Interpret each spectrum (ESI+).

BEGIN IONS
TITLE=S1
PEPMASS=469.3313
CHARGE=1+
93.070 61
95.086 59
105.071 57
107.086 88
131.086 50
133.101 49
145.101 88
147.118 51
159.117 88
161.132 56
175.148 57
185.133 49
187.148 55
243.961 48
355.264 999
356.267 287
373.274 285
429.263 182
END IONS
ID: Small ions: 161.132 C12H17+, 159.117 C12H15+, 147.118 C11H15+, 145.101 C11H13+, 107.086 C8H11+, 105.071 C8H9+, 95.086 C7H11+, 93.070 C7H9+. Formula: undetermined. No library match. RT = 5.0 min

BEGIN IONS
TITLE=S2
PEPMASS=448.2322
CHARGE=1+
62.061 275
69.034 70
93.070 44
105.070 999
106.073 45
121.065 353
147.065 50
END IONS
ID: Formula candidates: C24H34NO7+ (score 0.76, explains 95%). Assuming C24H34NO7+: fragment formulas: 147.065 C6H11O4+, 121.065 C8H9O+, 105.070 C8H9+, 93.070 C7H9+, 69.034 C4H5O+. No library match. RT = 5.0 min

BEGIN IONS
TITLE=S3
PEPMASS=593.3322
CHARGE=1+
124.076 115 C7H10NO+
180.102 999 C10H14NO2+
181.106 54
303.170 477 C17H23N2O3+
344.174 48
END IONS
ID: [M+H]+ of C33H44N4O6; best candidate, uncertain: Urobilinogen, CCC1=C(C)C(Cc2[nH]c(Cc3[nH]c(CC4NC(=O)C(C)=C4CC)c(C)c3CCC(=O)O)c(CCC(=O)O)c2C)NC1=O. Class: Tetrapyrroles and derivatives. Estimated probability 0.70. RT = 5.0 min.
Candidates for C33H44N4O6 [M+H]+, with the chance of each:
Urobilinogen, CCC1=C(C)C(Cc2[nH]c(Cc3[nH]c(CC4NC(=O)C(C)=C4CC)c(C)c3CCC(=O)O)c(CCC(=O)O)c2C)NC1=O, p=0.70
CCC1=C(C)C(Cc2[nH]c(Cc3[nH]c(CC4NC(=O)C(CC)=C4C)c(C)c3CCC(=O)O)c(CCC(=O)O)c2C)NC1=O, p=0.06
not listed, p=0.24

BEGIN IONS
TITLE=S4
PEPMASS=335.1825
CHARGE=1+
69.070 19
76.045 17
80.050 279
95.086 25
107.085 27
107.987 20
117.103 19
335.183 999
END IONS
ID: The ion is C17H28NaO5+. Another ion of the same compound would help confirm this. RT = 5.0 min

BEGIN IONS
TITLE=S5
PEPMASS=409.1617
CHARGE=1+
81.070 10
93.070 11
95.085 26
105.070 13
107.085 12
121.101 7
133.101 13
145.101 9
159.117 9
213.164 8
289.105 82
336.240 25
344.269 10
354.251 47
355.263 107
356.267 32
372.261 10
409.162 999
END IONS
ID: Best ion formula, uncertain: C22H26NaO6+. RT = 5.0 min

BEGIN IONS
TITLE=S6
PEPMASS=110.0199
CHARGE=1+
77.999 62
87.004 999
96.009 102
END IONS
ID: Reads as magnesium adduct ion (MgC2H4N3O+). A better scan would help confirm this. Estimated probability 0.90. RT = 5.1 min

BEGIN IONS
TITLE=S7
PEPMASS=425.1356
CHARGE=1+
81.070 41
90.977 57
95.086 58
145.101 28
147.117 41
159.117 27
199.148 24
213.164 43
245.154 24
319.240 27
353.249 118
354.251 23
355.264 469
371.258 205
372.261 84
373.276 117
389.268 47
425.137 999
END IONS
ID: Best ion formula, uncertain: C22H26KO6+. Another ion of the same compound would help confirm this. RT = 5.0 min

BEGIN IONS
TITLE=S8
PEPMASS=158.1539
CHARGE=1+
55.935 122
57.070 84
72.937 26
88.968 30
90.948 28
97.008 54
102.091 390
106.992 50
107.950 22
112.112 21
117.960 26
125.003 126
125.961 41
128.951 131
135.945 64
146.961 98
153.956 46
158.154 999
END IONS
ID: Ion C9H20NO+, likely [M+H]+ of C9H19NO; structure open. RT = 5.0 min
